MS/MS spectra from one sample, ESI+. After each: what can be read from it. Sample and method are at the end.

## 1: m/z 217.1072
89.060;5.27(C4H9O2+)  89.998;4.88  111.045;9.72(C6H7O2+)  155.071;33.74(C8H11O3+)  173.081;69.14(C8H13O4+)  199.096;9.30(C10H15O4+)  217.107;100.00(C10H17O5+ (precursor))
Interpretation: [M+H]+ of C10H16O5; best candidate, uncertain: Lactone G (AA-DEG), O=C1CCCCC(=O)OCCOCCO1. This scan alone may not settle the call. (p = 0.58). Elutes at 2.1 min.
Chance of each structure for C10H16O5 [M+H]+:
- Lactone G (AA-DEG), O=C1CCCCC(=O)OCCOCCO1 (0.58)
- not listed (0.42)

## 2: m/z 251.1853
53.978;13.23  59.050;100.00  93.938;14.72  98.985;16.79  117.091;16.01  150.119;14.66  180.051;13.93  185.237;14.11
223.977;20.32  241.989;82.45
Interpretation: Tentatively Tetrapropylene glycol, CC(O)COC(C)COC(C)COC(C)CO or a related isomer (C12H26O5, [M+H]+). Elutes at 4.3 min.

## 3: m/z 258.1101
56.983;3.79  64.944;3.39  72.015;23.77  104.108;85.64(C5H14NO+)  119.050;17.09(C8H7O+)  162.078;3.45  258.111;100.00(C8H21NO6P+ (precursor))
Interpretation: Tentative composition C8H21NO6P+. Likely class: Glycerophospholipids. (p = 0.75). Elutes at 1.9 min.

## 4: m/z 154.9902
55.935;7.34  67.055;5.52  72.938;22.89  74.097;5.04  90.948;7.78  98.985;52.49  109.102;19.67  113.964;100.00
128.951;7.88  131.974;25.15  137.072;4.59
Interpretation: Reads as inorganic or metal-containing ion. (p = 0.80). Elutes at 4.7 min.

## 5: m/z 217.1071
63.895;4.45  80.018;5.09  92.885;5.58  99.112;5.35  111.045;28.00(C6H7O2+)  123.902;4.92  155.071;35.35(C8H11O3+)  173.081;83.01(C8H13O4+)
199.096;6.90(C10H15O4+)  217.107;100.00(C10H17O5+ (precursor))
Interpretation: [M+H]+ of C10H16O5; best candidate, uncertain: Lactone G (AA-DEG), O=C1CCCCC(=O)OCCOCCO1. This scan alone may not settle the call. (p = 0.58). Elutes at 1.8 min.
Chance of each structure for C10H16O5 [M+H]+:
- Lactone G (AA-DEG), O=C1CCCCC(=O)OCCOCCO1 (0.58)
- not listed (0.42)

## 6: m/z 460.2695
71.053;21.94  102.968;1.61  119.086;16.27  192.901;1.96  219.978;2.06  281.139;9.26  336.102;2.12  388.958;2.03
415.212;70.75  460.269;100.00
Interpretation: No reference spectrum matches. Formula: undetermined. Neutral losses: C2H7N to 415.212. Small ions: 119.086 C9H11+. Elutes at 4.2 min.

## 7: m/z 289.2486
54.061;4.89  71.930;6.66  71.937;8.58  226.180;100.00(C13H24NO2+)  243.123;6.42  244.191;42.63(C13H26NO3+)  275.044;6.46
Interpretation: Tentative composition C15H33N2O3+. This scan alone may not settle the call. (p = 0.71). Elutes at 1.9 min.

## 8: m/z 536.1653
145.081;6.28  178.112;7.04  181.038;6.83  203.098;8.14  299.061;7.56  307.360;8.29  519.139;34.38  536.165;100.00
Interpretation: Reads as siloxane background ion. This scan alone may not settle the call. (p = 0.93). Elutes at 1.8 min.

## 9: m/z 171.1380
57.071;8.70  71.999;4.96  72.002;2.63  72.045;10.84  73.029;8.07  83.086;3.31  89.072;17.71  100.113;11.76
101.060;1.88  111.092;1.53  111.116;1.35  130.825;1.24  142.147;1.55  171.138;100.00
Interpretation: Ion C10H19O2+, likely [M+H]+ of C10H18O2; structure open. Elutes at 2.9 min.

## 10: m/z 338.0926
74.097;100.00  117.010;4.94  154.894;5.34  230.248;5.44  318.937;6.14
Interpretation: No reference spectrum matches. Candidate ion formulas, none certain: C21H12N3O2+ (63% of fragment height). Small ions: 74.097 C4H12N+. Elutes at 2.2 min.

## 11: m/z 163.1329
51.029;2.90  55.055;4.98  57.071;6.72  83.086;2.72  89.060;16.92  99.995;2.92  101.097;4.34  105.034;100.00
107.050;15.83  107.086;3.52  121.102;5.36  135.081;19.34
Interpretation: Ion C8H19O3+, likely [M+H]+ of C8H18O3; structure open. Some main peaks are unassigned, so the spectrum may be mixed. Elutes at 2.2 min.

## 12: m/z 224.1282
58.066;1.51(C3H8N+)  158.035;1.30  165.055;12.37(C9H9O3+)  166.974;1.33  179.126;1.26  200.972;2.74  207.160;1.46  224.128;100.00(C12H18NO3+ (precursor))
Interpretation: Ion formula C12H18NO3+; adduct and structure open. This scan alone may not settle the call. (p = 0.98). Elutes at 1.7 min.

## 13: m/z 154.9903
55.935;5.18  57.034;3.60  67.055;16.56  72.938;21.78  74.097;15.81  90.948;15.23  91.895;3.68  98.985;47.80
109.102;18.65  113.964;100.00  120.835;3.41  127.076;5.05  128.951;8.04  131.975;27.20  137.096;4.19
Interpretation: Reads as inorganic or metal-containing ion. (p = 0.80). Elutes at 3.6 min.

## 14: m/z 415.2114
119.086;100.00(C9H11+)  137.002;4.58  196.242;4.95  264.898;5.29  349.982;5.33  361.893;4.58  415.211;36.96(C24H31O6+ (precursor))
Interpretation: Tentative composition C24H31O6+. This scan alone may not settle the call. (p = 0.69). Elutes at 4.2 min.
Chance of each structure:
- Dimethyldibenzylidene sorbitol, Cc1ccc(C2OC3COC(c4ccc(C)c(C)c4)OC3C(C(O)CO)O2)cc1C as [M+H]+ (0.15)
- Schizandrin, COc1cc2c(c(OC)c1OC)-c1c(cc(OC)c(OC)c1OC)CC(C)(O)C(C)C2 as [M+H-H2O]+ (0.10)
- CCc1ccc(C2OC3COC(c4ccc(CC)cc4)OC3C(C(O)CO)O2)cc1 as [M+H]+ (0.08)
- not listed (0.67)

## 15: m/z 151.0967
89.060;100.00(C4H9O2+)  93.071;19.73  100.025;10.69  105.071;5.15  109.065;6.32  110.009;5.55  110.072;5.39  118.035;4.82
128.019;47.56  130.079;5.42  151.098;7.45(C6H15O4+ (precursor))
Interpretation: Tentatively Triethylene glycol, OCCOCCOCCO or a related isomer (C6H14O4, [M+H]+). Likely class: Organooxygen compounds. (p = 0.52). Elutes at 3.3 min.
Chance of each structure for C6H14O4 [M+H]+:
- Triethylene glycol, OCCOCCOCCO (0.46)
- not listed (0.54)

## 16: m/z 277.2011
103.849;4.83  104.929;4.61  171.138;100.00(C10H19O2+)  181.832;5.27
Interpretation: Ion C14H29O5+, likely [M+H]+ of C14H28O5; structure open. (p = 0.79). Elutes at 3.1 min.
Chance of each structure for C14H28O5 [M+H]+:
- 2-[2-(2-hydroxyethoxy)ethoxy]ethyl octanoate, CCCCCCCC(=O)OCCOCCOCCO (0.28)
- 2-[2-(2-hydroxyethoxy)ethoxy]ethyl 2-ethylhexanoate, CCCCC(CC)C(=O)OCCOCCOCCO (0.05)
- not listed (0.67)

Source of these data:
Source: Mus musculus
Instrument: Q Exactive
Material: whole brain
Genotype: wild type
Extract: chloroform lipid extract, 3x diluted
Project: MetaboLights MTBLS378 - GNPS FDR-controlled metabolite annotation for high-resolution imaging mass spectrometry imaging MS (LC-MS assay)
